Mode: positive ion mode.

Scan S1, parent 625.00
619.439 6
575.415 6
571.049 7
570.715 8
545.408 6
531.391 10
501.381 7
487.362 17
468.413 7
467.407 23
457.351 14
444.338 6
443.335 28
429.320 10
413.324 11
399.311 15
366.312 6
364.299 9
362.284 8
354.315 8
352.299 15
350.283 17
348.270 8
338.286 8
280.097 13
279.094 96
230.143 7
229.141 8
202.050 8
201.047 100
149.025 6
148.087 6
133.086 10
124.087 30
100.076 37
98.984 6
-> Likely siloxane background ion. This scan alone may not settle the call. (p = 0.93). RT 14.1 min.

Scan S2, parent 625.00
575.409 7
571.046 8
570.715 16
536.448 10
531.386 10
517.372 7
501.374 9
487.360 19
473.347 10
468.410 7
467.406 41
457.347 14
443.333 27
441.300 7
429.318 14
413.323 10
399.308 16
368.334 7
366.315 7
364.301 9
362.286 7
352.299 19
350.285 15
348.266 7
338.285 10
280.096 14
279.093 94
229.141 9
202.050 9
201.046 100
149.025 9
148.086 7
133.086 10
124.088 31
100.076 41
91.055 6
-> Likely siloxane background ion. This scan alone may not settle the call. (p = 0.93). RT 14.1 min.

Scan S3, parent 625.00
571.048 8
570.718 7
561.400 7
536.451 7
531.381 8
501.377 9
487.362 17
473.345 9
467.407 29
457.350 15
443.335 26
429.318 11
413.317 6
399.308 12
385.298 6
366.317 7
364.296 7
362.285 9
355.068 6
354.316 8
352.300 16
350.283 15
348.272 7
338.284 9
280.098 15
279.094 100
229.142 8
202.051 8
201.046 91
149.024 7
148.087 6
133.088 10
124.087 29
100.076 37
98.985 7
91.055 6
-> Likely siloxane background ion. This scan alone may not settle the call. (p = 0.93). RT 14.1 min.

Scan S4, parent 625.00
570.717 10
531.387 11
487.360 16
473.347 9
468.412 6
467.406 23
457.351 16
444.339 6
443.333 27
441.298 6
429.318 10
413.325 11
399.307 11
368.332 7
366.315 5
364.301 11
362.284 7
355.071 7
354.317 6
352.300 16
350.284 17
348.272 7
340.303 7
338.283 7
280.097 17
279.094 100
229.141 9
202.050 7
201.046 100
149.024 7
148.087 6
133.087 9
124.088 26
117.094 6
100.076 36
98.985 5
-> Likely siloxane background ion. This scan alone may not settle the call. (p = 0.93). RT 14.1 min.

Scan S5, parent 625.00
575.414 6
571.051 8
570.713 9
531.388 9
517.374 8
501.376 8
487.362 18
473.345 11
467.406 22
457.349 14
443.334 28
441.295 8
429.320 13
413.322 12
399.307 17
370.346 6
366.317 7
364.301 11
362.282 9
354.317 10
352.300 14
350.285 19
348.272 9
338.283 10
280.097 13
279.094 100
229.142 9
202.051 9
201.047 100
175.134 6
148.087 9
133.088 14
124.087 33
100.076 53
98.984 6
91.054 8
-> Likely siloxane background ion. This scan alone may not settle the call. (p = 0.93). RT 14.1 min.

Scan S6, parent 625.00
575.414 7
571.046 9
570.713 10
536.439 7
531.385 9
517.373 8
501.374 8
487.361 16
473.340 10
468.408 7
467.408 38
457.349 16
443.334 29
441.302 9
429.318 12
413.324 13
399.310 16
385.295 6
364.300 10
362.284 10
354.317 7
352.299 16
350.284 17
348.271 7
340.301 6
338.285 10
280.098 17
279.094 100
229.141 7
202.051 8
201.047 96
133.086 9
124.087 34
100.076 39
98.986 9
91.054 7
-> Likely siloxane background ion. This scan alone may not settle the call. (p = 0.93). RT 14.1 min.

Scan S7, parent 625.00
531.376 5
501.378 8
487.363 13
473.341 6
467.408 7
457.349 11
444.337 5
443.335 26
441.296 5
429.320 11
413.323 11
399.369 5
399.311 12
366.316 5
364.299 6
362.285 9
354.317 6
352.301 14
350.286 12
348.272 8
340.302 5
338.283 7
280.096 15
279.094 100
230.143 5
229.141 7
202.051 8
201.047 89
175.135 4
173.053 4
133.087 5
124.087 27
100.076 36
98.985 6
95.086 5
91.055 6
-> Likely siloxane background ion. This scan alone may not settle the call. (p = 0.93). RT 14.1 min.

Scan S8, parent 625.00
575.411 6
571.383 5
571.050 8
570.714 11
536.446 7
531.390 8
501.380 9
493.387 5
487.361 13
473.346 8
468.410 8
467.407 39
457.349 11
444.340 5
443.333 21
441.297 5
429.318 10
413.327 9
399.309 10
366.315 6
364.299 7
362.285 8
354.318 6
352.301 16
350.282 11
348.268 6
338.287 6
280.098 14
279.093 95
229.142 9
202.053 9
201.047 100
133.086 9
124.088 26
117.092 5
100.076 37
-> Likely siloxane background ion. This scan alone may not settle the call. (p = 0.93). RT 14.1 min.

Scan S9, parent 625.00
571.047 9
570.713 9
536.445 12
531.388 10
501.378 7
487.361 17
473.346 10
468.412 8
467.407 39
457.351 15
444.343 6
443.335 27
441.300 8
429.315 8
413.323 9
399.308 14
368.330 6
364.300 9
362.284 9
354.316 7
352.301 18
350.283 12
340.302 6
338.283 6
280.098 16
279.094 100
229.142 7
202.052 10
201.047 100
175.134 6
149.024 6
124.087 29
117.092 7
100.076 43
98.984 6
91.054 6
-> Likely siloxane background ion. This scan alone may not settle the call. (p = 0.93). RT 14.1 min.

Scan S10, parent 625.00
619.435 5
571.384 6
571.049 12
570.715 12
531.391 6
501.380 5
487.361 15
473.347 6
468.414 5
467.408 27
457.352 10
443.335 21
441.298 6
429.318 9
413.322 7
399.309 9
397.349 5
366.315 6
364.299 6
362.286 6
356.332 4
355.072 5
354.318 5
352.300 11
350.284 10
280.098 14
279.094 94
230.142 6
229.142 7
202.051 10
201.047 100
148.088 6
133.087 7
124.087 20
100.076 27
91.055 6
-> Likely siloxane background ion. This scan alone may not settle the call. (p = 0.93). RT 14.1 min.

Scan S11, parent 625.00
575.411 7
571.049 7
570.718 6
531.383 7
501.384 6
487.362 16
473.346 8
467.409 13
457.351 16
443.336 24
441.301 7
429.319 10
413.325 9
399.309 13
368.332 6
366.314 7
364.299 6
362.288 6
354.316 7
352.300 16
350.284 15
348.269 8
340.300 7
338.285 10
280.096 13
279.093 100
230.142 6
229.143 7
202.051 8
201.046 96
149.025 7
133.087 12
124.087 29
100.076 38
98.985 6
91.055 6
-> Likely siloxane background ion. This scan alone may not settle the call. (p = 0.93). RT 14.1 min.

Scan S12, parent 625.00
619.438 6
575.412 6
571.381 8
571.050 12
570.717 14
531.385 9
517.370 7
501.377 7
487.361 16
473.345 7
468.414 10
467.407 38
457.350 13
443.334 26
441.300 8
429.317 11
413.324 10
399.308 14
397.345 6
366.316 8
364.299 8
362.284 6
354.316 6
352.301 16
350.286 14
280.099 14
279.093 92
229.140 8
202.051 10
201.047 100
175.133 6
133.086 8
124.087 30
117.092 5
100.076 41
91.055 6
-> Likely siloxane background ion. This scan alone may not settle the call. (p = 0.93). RT 14.1 min.

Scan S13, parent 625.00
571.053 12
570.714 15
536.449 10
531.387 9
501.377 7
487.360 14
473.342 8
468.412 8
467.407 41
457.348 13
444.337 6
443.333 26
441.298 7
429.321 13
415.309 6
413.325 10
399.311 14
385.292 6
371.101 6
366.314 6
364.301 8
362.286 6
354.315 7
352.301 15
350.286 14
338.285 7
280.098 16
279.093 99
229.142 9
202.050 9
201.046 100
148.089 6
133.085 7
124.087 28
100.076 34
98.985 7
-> Likely siloxane background ion. This scan alone may not settle the call. (p = 0.93). RT 14.1 min.

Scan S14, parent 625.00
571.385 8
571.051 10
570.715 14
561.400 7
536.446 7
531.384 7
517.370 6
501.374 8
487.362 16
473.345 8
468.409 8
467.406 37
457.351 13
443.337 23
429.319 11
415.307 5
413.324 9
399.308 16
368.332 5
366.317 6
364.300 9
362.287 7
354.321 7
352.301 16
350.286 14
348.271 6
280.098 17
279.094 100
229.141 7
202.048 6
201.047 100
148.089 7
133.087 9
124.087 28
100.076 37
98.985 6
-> Likely siloxane background ion. This scan alone may not settle the call. (p = 0.93). RT 14.1 min.

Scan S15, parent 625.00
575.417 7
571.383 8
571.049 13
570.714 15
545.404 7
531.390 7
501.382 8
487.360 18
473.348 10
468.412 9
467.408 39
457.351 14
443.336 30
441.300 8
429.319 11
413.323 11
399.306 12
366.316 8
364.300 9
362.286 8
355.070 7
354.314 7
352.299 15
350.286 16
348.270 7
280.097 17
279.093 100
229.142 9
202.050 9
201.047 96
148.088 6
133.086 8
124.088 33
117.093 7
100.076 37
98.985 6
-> Likely siloxane background ion. This scan alone may not settle the call. (p = 0.93). RT 14.1 min.

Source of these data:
Source given for the study: cover crops
Study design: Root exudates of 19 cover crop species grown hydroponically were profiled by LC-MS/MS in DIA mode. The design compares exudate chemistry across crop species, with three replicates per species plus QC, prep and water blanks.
Material: root exudate
Method: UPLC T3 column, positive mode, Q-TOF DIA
Setting: hydroponic
Title: CoverCrop RootExudates LCMS/MS DIA
Keywords: cover crops, root exudates
